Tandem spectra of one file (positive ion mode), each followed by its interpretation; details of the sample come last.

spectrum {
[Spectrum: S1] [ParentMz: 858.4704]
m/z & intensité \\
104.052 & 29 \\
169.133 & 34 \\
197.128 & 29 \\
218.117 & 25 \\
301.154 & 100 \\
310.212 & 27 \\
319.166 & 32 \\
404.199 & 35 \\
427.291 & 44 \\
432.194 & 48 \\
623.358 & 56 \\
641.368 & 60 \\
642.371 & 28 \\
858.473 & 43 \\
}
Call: Ion formula probably C46H64N7O9+. (p = 0.58). Eluted at 564 s.
Assigned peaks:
169.133 C9H17N2O+
197.128 C10H17N2O2+
218.117 C13H16NO2+
858.473 C46H64N7O9+ precursor

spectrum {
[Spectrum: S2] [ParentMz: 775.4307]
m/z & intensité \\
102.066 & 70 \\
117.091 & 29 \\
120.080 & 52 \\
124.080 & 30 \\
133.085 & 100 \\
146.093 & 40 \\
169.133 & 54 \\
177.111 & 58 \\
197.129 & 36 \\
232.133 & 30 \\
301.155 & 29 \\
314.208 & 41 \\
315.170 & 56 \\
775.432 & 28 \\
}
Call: Likely formula C42H58N6O8 ([M+H]+, ion C42H59N6O8+). A better scan would help confirm this. (p = 0.79). Eluted at 565 s.
Assigned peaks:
102.066 C3H8N3O+
117.091 C6H13O2+
120.080 C8H10N+
146.093 C5H12N3O2+
169.133 C9H17N2O+
197.129 C10H17N2O2+
232.133 C14H18NO2+
775.432 C42H59N6O8+ precursor

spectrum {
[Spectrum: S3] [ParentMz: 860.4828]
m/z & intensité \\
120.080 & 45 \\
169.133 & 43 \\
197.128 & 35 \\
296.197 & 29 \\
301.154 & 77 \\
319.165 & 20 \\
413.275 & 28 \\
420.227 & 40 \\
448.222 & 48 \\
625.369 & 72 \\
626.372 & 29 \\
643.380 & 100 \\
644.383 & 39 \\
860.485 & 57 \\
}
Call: [M+H]+ of C46H65N7O9; a weak lead is xentrivalpeptide A, CC(C)C(NC(=O)Cc1ccccc1)C(=O)NC1C(=O)NC(Cc2ccccc2)C(=O)N2CCCC2C(=O)NC(C(C)C)C(=O)NC(C(C)C)C(=O)NC(C(C)C)C(=O)OC1C or something close to it. (p = 0.60). Eluted at 574 s.
Candidates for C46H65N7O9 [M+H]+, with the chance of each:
xentrivalpeptide A, CC(C)C(NC(=O)Cc1ccccc1)C(=O)NC1C(=O)NC(Cc2ccccc2)C(=O)N2CCCC2C(=O)NC(C(C)C)C(=O)NC(C(C)C)C(=O)NC(C(C)C)C(=O)OC1C: 25%
none of these: 75%
Assigned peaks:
120.080 C8H10N+
169.133 C9H17N2O+
197.128 C10H17N2O2+
860.485 C46H66N7O9+ precursor

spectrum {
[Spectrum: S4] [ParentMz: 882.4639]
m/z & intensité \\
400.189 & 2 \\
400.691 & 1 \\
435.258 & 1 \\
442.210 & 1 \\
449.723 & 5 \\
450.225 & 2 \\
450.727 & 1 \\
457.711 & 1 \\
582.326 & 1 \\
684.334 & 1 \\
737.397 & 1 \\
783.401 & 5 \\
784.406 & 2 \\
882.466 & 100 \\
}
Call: Composition C46H65N7NaO9+; not identified further. This ion alone may not settle the call. (p = 0.96). Eluted at 575 s.

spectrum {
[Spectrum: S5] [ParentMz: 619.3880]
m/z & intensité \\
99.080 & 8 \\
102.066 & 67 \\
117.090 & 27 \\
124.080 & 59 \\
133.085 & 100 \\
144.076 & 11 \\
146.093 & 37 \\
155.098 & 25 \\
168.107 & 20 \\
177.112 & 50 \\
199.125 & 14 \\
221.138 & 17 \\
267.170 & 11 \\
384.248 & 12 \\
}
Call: Ion formula probably C28H59O14+. (p = 0.56). Eluted at 582 s.
Assigned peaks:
99.080 C6H11O+
117.090 C6H13O2+
133.085 C6H13O3+
177.112 C8H17O4+
221.138 C10H21O5+
267.170 C19H23O+

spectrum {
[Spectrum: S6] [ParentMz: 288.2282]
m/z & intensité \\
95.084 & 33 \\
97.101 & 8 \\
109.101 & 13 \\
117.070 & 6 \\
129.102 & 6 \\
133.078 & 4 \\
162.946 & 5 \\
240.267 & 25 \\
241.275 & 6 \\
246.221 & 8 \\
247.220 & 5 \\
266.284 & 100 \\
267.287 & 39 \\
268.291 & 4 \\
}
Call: Ion formula probably C19H30NO+. This ion alone may not settle the call. Much of the strong signal is not assigned to this ion. Eluted at 588 s.

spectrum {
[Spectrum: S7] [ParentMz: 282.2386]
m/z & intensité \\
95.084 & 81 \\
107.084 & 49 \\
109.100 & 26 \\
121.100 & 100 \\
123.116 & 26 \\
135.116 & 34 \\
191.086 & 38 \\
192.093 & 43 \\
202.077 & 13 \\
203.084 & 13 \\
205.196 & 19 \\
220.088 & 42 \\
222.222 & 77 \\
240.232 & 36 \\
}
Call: Formula candidates: C17H32NO2+ (63% of fragment height). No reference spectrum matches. Eluted at 597 s.

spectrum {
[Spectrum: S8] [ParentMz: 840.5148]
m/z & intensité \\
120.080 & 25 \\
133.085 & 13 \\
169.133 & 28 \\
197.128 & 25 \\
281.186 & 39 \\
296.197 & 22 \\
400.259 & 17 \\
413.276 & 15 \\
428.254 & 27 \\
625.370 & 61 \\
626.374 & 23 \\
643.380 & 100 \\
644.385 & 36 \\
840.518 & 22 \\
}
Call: [M+H]+ of C44H69N7O9; a weak lead is Xentrivalpeptide G, CCCCCC(=O)NC(C(=O)NC1C(=O)NC(Cc2ccccc2)C(=O)N2CCCC2C(=O)NC(C(C)C)C(=O)NC(C(C)C)C(=O)NC(C(C)C)C(=O)OC1C)C(C)C or something close to it. Likely class: Peptidomimetics. (p = 0.52). Eluted at 601 s.
Candidates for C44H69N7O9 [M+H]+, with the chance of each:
Xentrivalpeptide G, CCCCCC(=O)NC(C(=O)NC1C(=O)NC(Cc2ccccc2)C(=O)N2CCCC2C(=O)NC(C(C)C)C(=O)NC(C(C)C)C(=O)NC(C(C)C)C(=O)OC1C)C(C)C: 26%
CC(C)C(NC(=O)CC(C)(C)C)C(=O)NC1C(=O)NC(Cc2ccccc2)C(=O)N2CCCC2C(=O)NC(C(C)C)C(=O)NC(C(C)C)C(=O)NC(C(C)C)C(=O)OC1C: 11%
none of these: 63%
Assigned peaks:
120.080 C8H10N+
169.133 C9H17N2O+
197.128 C10H17N2O2+
840.518 C44H70N7O9+ precursor

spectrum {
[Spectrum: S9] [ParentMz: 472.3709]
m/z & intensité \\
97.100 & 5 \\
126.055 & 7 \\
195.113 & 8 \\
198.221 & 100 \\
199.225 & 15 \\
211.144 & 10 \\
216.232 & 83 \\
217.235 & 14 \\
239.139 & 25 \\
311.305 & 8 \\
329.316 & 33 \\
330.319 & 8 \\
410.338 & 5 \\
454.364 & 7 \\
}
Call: Formula candidates: C25H50N3O5+ (84% of fragment height). If right, neutral C25H49N3O5, [M+H]+. If C25H50N3O5+: assigned ions: 454.364 C25H48N3O4+, 410.338 C23H44N3O3+, 311.305 C19H39N2O+, 239.139 C12H19N2O3+, 216.232 C13H30NO+, 211.144 C11H19N2O2+, 198.221 C13H28N+, 195.113 C10H15N2O2+, 126.055 C6H8NO2+, 97.100 C7H13+. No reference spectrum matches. Eluted at 609 s.

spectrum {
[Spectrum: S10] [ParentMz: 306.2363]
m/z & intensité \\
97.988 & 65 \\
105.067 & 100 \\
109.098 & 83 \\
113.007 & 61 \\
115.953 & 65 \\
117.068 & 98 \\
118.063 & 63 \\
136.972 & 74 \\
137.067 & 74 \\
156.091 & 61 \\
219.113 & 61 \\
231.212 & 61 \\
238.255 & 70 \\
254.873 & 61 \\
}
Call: Ion formula probably C17H33NNaO2+. This ion alone may not settle the call. Eluted at 623 s.

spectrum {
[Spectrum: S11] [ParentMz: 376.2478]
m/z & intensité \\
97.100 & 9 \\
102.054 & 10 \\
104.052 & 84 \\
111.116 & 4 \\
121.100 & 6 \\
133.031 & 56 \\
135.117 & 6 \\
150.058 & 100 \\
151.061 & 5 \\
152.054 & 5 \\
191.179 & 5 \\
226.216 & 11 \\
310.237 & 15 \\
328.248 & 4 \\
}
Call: Likely formula C19H37NO4S ([M+H]+, ion C19H38NO4S+). (p = 0.89). Eluted at 628 s.
Candidates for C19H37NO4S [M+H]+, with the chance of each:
3-hydroxytetradecanoyl methionine, CCCCCCCCCCCC(O)CC(=O)NC(CCSC)C(=O)O (in silico): 21%
none of these: 79%
Assigned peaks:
97.100 C7H13+
102.054 C4H8NO2+
104.052 C4H10NS+
111.116 C8H15+
121.100 C9H13+
133.031 C5H9O2S+
135.117 C10H15+
150.058 C5H12NO2S+
152.054 C8H10NS+
191.179 C14H23+
226.216 C14H28NO+
310.237 C18H32NO3+ (CH6OS lost)
328.248 C18H34NO4+ (CH4S lost)

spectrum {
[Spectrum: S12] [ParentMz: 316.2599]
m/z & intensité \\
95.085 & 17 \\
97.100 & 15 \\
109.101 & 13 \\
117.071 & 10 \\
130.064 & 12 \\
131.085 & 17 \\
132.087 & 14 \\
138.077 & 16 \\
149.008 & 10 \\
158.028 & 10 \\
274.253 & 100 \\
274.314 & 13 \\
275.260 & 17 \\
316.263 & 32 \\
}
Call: Ion formula probably C21H34NO+. This ion alone may not settle the call. (p = 0.77). Eluted at 656 s.
Assigned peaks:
95.085 C7H11+
97.100 C7H13+
109.101 C8H13+
117.071 C9H9+
130.064 C9H8N+
131.085 C10H11+
274.253 C19H32N+ (C2H2O lost)
316.263 C21H34NO+ precursor

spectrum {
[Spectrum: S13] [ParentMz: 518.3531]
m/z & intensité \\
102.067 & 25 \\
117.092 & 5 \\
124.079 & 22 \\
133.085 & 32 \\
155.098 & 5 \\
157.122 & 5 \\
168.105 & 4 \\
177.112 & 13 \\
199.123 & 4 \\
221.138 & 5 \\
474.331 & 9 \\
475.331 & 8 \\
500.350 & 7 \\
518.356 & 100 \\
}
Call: Likely formula C27H49N3O5 ([M+Na]+, ion C27H49N3NaO5+). A better scan would help confirm this. (p = 0.92). Eluted at 670 s.
Assigned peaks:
117.092 C6H13O2+
157.122 C9H17O2+
199.123 C13H15N2+
518.356 C27H49N3NaO5+ precursor

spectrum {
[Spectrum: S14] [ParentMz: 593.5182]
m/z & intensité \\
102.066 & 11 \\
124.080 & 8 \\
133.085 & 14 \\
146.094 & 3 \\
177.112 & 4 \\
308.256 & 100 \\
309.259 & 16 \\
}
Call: Formula candidates: C36H69N2O4+ (83% of fragment height). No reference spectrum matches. Eluted at 673 s.

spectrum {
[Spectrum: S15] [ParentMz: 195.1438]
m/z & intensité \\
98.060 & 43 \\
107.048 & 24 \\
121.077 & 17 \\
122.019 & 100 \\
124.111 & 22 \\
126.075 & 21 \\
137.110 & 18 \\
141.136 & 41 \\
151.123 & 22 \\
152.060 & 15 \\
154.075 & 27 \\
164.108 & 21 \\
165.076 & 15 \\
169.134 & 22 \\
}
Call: By mass alone: 141.136 C8H17N2+. No formula scored well. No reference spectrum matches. Eluted at 710 s.

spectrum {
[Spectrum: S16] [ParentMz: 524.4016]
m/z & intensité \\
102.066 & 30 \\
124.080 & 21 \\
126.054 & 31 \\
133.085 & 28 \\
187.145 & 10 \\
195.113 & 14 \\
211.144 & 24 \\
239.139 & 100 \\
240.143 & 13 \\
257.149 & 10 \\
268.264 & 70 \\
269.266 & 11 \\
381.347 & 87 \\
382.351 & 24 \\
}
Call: [M+H]+ of C29H53N3O5; a weak lead is Xefoampeptide E, CCCCCCCCC1CC(=O)NC(CC(C)C)C(=O)NC(CC(C)C)C(=O)NC(CC(C)C)C(=O)O1 or something close to it. A better scan would help confirm this. (p = 0.63). Eluted at 717 s.
Candidates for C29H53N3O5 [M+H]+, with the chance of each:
Xefoampeptide E, CCCCCCCCC1CC(=O)NC(CC(C)C)C(=O)NC(CC(C)C)C(=O)NC(CC(C)C)C(=O)O1: 20%
none of these: 80%
Assigned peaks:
102.066 C3H8N3O+
126.054 C6H8NO2+
195.113 C10H15N2O2+
211.144 C11H19N2O2+
257.149 C12H21N2O4+
268.264 C17H34NO+

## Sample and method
Organism or sample type: Photorhabdus or Xenorhabdus
MS platform: impact
Preparation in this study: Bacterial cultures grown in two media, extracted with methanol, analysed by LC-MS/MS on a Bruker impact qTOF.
Method: Bruker impact qTOF LC-MS/MS
Material: bacterial culture extract
Extract: methanol
Project: PhotoXeno Thai screen
